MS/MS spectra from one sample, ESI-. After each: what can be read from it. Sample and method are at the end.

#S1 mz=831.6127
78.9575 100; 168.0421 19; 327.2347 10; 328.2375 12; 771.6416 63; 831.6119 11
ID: Ion formula C49H85NO7P-; adduct and structure open. The selected precursor is its M+1 isotope peak. The spectrum may be mixed. Retention time: 13.9 min. Collision energy 40.

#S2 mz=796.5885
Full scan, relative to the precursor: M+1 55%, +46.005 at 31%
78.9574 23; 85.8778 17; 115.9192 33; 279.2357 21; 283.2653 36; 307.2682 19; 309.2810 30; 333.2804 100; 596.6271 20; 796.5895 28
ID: Ion C45H83NO8P-, likely [M-H]- of C45H84NO8P; structure open. Retention time: 13.3 min. Collision energy 40.

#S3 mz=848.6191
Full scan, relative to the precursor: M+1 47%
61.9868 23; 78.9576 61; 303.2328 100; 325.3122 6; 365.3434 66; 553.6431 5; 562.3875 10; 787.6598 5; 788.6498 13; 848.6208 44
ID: Ion formula C49H87NO8P-; adduct and structure open. Retention time: 13.7 min. Collision energy 40.

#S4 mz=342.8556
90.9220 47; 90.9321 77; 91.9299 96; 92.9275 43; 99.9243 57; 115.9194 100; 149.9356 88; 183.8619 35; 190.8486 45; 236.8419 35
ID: Reads as inorganic or metal-containing ion. Retention time: 14.6 min. Collision energy 40.

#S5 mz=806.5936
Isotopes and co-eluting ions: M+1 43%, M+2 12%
78.9575 100; 168.0419 25 C8H8O4-•; 255.2332 98 C16H31O2-; 283.2642 39 C18H35O2-; 329.2491 15 C22H33O2-; 543.2753 9; 737.9361 9; 746.6204 41
ID: Best ion formula, uncertain: C43H85NO10P-. Class: Glycerophospholipids. Retention time: 13.1 min. Collision energy 40.

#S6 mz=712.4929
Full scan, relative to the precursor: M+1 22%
140.1452 17 C9H18N-; 253.2177 34 C16H29O2-; 255.2331 84 C16H31O2-; 277.2167 77 C18H29O2-; 279.2311 100; 294.2500 18; 296.1726 19; 566.6390 21
ID: Ion formula C39H71NO8P-; adduct and structure open. Class: Glycerophospholipids. Retention time: 6.4 min. Collision energy 40.

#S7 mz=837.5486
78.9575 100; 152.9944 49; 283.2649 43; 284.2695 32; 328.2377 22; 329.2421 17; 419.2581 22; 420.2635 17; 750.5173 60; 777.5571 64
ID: Ion formula C46H79NO10P-; adduct and structure open. The selected precursor is its M+1 isotope peak. The spectrum may be mixed. Retention time: 7.3 min. Collision energy 40.

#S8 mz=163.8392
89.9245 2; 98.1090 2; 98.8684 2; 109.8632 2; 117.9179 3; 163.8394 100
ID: Reads as inorganic or metal-containing ion. Retention time: 18.8 min. Collision energy 40.

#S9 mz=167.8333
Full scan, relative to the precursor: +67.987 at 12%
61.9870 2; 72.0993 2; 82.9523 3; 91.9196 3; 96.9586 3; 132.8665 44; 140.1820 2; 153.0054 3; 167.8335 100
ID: Reads as inorganic or metal-containing ion. Retention time: 18.4 min. Collision energy 40.

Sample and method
Source: Mus musculus
Mass spectrometer: Thermo Q Exactive Plus Orbitrap
Time: 2 weeks post-surgery
Method: negative ion mode, reversed phase C18
Material: heart
Treatment: sham surgery (control)
Genotype: Fgf21 floxed control (wild type)
Data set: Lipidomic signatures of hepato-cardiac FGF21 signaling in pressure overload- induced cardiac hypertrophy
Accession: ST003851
